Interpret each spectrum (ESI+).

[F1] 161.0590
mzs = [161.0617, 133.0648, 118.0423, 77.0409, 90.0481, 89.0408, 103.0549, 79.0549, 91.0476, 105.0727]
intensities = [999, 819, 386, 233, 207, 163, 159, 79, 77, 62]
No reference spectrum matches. Ranked ion formulas (unconfirmed): C10H9O2+ 0.91. Assuming C10H9O2+: fragment formulas: 133.0648 C9H9O+, 103.0549 C8H7+, 79.0549 C6H7+. Precursor loses CO to 133.0648. Eluted at 2.2 min.

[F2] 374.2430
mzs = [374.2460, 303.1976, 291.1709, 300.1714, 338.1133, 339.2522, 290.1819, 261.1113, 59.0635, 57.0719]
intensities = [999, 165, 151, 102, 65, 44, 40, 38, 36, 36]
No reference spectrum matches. Ranked ion formulas (unconfirmed): C21H32N3O3+ 0.14. Eluted at 0.5 min.

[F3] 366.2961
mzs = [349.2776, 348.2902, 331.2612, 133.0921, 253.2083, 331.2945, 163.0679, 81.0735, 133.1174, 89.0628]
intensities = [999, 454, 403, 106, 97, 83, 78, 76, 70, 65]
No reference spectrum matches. Formula: undetermined. Precursor loses H2O + NH3 to 331.2612. Eluted at 1.1 min.

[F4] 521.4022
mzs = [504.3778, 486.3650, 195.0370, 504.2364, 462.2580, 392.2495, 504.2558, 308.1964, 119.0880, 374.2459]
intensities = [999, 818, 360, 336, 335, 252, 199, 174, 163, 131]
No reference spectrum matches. Ranked ion formulas (unconfirmed): C27H54N4NaO4+ 0.19. Precursor loses NH3 to 504.3778. Eluted at 1.6 min.

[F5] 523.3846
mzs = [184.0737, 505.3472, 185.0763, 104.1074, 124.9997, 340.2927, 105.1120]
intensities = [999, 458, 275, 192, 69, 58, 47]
ann = ["C5H15NO4P+", "", "", "C5H14NO+", "C2H6O4P+", "", ""]
Tentative composition C26H56N2O6P+. This ion alone may not settle the call. Confidence 0.75. Eluted at 1.8 min.

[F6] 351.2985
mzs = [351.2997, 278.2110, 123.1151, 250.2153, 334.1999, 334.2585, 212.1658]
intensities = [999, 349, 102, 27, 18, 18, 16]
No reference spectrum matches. Ranked ion formulas (unconfirmed): C21H39N2O2+ 0.37. Eluted at 0.7 min.

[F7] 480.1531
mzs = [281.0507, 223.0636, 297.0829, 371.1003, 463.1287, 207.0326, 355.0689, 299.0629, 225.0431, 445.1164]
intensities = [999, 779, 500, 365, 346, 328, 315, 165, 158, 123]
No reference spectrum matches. Formula: undetermined. Precursor loses NH3 to 463.1287, H2O + NH3 to 445.1164. Eluted at 2.1 min.

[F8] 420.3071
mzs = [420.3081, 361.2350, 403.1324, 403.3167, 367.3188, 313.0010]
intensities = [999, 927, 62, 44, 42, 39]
ann = ["precursor", "C20H34NaO4+ (loss of C3H9N)", "", "", "C23H43O3+ (loss of NNaO)", ""]
Ion C23H43NNaO4+, likely [M+Na]+ of C23H43NO4; structure open. Likely class: Fatty Acyls. Confidence 0.85. Eluted at 1.1 min.

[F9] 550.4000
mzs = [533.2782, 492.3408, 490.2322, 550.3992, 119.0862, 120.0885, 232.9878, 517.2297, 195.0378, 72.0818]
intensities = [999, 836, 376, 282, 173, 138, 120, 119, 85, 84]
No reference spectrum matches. Formula: undetermined. Small ions: 119.0862 C9H11+, 72.0818 C4H10N+. Eluted at 2.2 min.

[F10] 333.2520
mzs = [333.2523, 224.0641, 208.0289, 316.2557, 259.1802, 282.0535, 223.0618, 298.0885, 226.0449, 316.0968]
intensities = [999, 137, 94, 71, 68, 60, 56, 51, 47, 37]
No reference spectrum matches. Formula: undetermined. Eluted at 0.9 min.

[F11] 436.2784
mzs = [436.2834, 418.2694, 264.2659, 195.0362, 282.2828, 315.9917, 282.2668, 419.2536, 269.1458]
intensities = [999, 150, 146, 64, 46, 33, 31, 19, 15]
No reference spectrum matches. Formula: undetermined. Precursor loses NH3 to 419.2536, H2O to 418.2694. Eluted at 1.4 min.

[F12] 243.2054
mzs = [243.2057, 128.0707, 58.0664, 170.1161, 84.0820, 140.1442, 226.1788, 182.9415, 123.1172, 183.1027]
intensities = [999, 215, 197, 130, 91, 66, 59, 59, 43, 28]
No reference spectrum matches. Formula: undetermined. Small ions: 123.1172 C9H15+. Eluted at 0.4 min.

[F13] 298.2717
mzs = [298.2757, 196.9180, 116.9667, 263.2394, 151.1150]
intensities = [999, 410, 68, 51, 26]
Tentative composition C18H36NO2+. A better scan would help confirm this. Eluted at 1.9 min.

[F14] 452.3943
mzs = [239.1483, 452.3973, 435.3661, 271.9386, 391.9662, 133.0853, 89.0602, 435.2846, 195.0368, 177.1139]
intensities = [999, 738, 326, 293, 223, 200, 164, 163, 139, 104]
ann = ["C10H23O6+", "precursor", "C24H51O6+ (loss of NH3)", "", "", "", "", "", "", ""]
Tentative composition C24H54NO6+. Confidence 0.59. Eluted at 0.2 min.
Possible structures for C24H50O6 [M+NH4]+ (probability): CCCCCCCCCCCCCCOCCOCCOCCOCCOCCO 0.40; not listed 0.60

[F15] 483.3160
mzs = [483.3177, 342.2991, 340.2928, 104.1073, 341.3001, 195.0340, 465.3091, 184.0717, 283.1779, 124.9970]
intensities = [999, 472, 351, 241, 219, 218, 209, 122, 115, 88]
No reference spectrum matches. Formula: undetermined. Precursor loses H2O to 465.3091, C2H8NO4P to 342.2991. Small ions: 104.1073 C5H14NO+. Possible markers: 104.1073 (choline). Eluted at 1.9 min.

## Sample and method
Sample origin: Mus musculus
This injection: material: Sciatic Nerve; method: positive ion mode; health: control; genotype: db/m control
Title: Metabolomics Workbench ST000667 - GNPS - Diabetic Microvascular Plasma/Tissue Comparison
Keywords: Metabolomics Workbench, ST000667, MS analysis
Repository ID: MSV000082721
